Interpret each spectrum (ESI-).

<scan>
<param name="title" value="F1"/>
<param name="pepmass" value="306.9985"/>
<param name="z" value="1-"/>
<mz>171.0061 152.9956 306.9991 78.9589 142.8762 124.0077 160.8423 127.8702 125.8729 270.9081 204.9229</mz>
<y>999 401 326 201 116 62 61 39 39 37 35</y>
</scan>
Best ion formula, uncertain: C7H7N4O8S-. Another ion of the same compound would help confirm this. Observed at 0.9 min. CE 30.

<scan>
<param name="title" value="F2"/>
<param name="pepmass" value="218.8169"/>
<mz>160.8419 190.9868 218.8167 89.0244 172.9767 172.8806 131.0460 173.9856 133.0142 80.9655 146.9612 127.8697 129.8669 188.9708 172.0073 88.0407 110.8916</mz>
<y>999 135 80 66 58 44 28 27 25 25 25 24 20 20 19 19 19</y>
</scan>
Likely inorganic or metal-containing ion. Observed at 0.9 min. CE 30.

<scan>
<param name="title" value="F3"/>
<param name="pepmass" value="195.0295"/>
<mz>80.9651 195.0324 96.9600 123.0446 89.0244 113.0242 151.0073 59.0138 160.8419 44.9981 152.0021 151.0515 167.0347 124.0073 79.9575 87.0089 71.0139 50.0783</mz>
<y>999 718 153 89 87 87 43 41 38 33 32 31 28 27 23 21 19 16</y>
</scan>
Unassigned. Observed at 0.9 min. CE 30.

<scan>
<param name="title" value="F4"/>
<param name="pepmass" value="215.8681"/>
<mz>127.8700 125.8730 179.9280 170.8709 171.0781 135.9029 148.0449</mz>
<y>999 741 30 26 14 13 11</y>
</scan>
Likely inorganic or metal-containing ion. The spectrum may be mixed. Observed at 0.8 min. CE 30.

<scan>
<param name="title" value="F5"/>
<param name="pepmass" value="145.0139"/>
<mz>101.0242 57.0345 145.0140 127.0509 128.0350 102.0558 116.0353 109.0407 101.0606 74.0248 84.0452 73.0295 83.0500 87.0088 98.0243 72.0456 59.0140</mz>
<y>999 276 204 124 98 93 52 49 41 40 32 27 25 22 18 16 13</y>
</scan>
[M-H]- of C5H6O5, probably Alpha-ketoglutaric acid, O=C(O)CCC(=O)C(=O)O. Observed at 0.9 min. CE 30.
Chance of each structure for C5H6O5 [M-H]-: Alpha-ketoglutaric acid, O=C(O)CCC(=O)C(=O)O: 0.72 | 3-hydroxypent-2-enedioic acid, O=C(O)C=C(O)CC(=O)O: 0.09 | other: 0.19
Peak formulas, by exact mass: 57.0345: C3H5O- (loss of C2O4) | 101.0242: C4H5O3- (loss of CO2) | 145.0140: C5H5O5- precursor

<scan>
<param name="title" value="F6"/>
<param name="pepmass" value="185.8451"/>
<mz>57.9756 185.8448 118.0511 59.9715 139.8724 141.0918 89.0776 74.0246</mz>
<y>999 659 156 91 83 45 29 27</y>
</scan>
Likely inorganic or metal-containing ion. Observed at 0.9 min. CE 30.

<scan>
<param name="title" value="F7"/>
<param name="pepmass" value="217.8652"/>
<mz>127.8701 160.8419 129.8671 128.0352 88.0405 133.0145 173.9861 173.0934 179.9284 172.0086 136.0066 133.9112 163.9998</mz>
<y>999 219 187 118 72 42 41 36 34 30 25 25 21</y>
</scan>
Likely inorganic or metal-containing ion. Observed at 0.9 min. CE 30.

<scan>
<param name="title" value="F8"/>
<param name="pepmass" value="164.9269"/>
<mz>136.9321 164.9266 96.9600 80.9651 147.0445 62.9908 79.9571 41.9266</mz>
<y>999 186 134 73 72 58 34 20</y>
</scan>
Likely inorganic or metal-containing ion. The spectrum may be mixed. Observed at 0.9 min. CE 30.

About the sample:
Organism or sample type: Mus musculus
MS platform: Thermo Orbitrap Exploris 120
Time: 8 weeks
Material: ileal contents
Dose: 12 mg/kg
Strain: C57BL/6J
Extract: 80% methanol-water
Treatment: sodium fluoride (gavage)
Study: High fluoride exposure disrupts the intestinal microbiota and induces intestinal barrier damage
